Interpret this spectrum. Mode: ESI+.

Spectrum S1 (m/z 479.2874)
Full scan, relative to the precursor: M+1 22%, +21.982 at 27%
{"peakList": [[72.081, 100, "C4H10N+"], [231.114, 51, "C13H15N2O2+"], [231.170, 44, "C11H23N2O3+"], [120.081, 37, "C8H10N+"], [330.182, 32, "C18H24N3O3+"], [221.129, 23, "C12H17N2O2+"], [176.107, 23, "C11H14NO+"], [249.125, 19], [173.129, 17, "C8H17N2O2+"], [201.124, 10, "C9H17N2O3+"]]}
Annotation?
Best ion formula, uncertain: C24H39N4O6+. RT = 6.2 min CE 30.

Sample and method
Organism or sample type: Homo sapiens
MS platform: Thermo Q Exactive Plus Orbitrap
Method: HILIC, positive mode
Time: time point 1
Material: jejunum lumen supernatant
Sample metadata: factor: Time point 1
Dataset: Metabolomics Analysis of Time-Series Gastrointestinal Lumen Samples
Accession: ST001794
